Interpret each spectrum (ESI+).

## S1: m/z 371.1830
strong (>30%): 371.183 [C20H28NaO5+ precursor]
medium (5-30%): 353.248 335.237
weak (<5%): 211.149 [C16H19+] 157.102 [C12H13+] 159.117 [C12H15+] 145.101 [C11H13+] 197.132 [C15H17+] 95.086 [C7H11+] 105.070 [C8H9+]
-> Tentative composition C20H28NaO5+. Retention 256 s.

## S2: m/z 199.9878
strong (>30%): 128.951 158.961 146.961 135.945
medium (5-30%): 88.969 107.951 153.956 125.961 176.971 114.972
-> Reads as inorganic or metal-containing ion. Retention 257 s.

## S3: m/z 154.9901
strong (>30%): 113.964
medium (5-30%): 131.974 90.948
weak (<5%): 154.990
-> Reads as inorganic or metal-containing ion. Retention 259 s.

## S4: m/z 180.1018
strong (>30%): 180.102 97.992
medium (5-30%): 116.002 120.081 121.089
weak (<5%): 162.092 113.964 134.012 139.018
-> Tentative composition C10H14NO2+. Retention 261 s.

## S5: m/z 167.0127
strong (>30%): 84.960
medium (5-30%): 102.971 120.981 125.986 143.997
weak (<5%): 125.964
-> Reads as inorganic or metal-containing ion. Retention 264 s.

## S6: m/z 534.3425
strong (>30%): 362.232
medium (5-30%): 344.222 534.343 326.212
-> Candidate ion formulas, none certain: C30H48NO7+ 0.77. Assuming C30H48NO7+: fragment formulas: 362.232 C21H32NO4+, 344.222 C21H30NO3+, 326.212 C21H28NO2+. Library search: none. Retention 272 s.

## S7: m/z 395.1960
strong (>30%): 271.120 [C16H17NO3+•] 272.128 [C16H18NO3+] 395.196 [C23H27N2O4+ precursor]
medium (5-30%): 124.076 [C7H10NO+] 226.122 [C15H16NO+] 212.107 [C14H14NO+]
weak (<5%): 120.081 [C8H10N+] 270.112 [C16H16NO3+] 198.091
-> Tentative composition C23H27N2O4+. A better scan would help confirm this. Retention 273 s.

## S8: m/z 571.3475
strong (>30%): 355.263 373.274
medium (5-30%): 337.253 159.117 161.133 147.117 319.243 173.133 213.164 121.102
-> Ion C30H51O10+, likely [M+H]+ of C30H50O10; structure open. Much of the strong signal is not assigned to this ion. Retention 274 s.

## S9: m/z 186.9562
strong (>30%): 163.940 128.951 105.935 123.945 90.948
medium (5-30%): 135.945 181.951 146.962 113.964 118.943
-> Reads as inorganic or metal-containing ion. Retention 276 s.

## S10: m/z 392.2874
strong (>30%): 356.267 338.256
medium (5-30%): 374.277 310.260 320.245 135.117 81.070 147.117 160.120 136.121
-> Composition C24H39O4+; not identified further. What was isolated is the M+1 isotope of that ion. Retention 283 s.

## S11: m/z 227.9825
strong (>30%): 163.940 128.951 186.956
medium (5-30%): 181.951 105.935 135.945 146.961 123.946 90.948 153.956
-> Reads as inorganic or metal-containing ion. Retention 284 s.

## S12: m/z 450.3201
strong (>30%): 355.263 [C24H35O2+ loss of C2H9NO3]
medium (5-30%): 373.273 [C24H37O3+ loss of C2H7NO2] 159.117 [C12H15+] 337.253 [C24H33O+] 161.132 [C12H17+] 319.242 [C24H31+] 147.117 [C11H15+] 173.133 [C13H17+] 213.164 [C16H21+] 81.070 [C6H9+]
-> Ion C26H44NO5+, likely [M+NH4]+ of C26H40O5; structure open. Class: Steroids and steroid derivatives. Retention 288 s.
Ranked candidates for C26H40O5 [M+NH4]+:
  CC(=O)OC1CCC2(C)C(CC(=O)C3C2CCC2(C)C(C(C)CCC(=O)O)CCC32)C1 10%
  CC(=O)OC1CCC2(C)C(C1)C(=O)CC1C2CCC2(C)C(C(C)CCC(=O)O)CCC12 (in silico) 4%
  none of these 86%

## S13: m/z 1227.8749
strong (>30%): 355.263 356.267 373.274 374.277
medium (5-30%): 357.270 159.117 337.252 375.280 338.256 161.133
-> Small ions: 161.133 C12H17+, 159.117 C12H15+. No confident formula. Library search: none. Retention 290 s.

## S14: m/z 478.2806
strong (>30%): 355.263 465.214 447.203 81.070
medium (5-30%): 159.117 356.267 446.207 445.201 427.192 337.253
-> Small ions: 159.117 C12H15+, 81.070 C6H9+. No confident formula. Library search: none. Retention 290 s.

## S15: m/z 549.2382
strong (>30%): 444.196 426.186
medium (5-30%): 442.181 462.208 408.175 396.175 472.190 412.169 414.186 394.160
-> Candidate ion formulas, none certain: C34H33N2O5+ 0.60. The first would be C34H32N2O5 as [M+H]+. Assuming C34H33N2O5+: main product ions: 472.190 C32H26NO3+, 462.208 C31H28NO3+, 444.196 C31H26NO2+, 442.181 C31H24NO2+, 426.186 C31H24NO+, 414.186 C30H24NO+, 408.175 C31H22N+, 396.175 C30H22N+. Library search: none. Retention 290 s.

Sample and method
Source: Mus musculus
Instrument: Q Exactive
Preparation in this study: Fecal pellets extracted with methanol-water (4:1), sulfadimethoxine internal standard; reverse-phase C18 microflow LC-MS, Q Exactive, ESI positive.
Sample: health: healthy; method: C18 reverse phase, ESI positive, Q Exactive, microflow; treatment: normal diet (control); extract: methanol-water (4:1); material: feces; time: day 19; diet phase: returned to normal diet
Dataset: 09182020 Mouse diet study microflow
MassIVE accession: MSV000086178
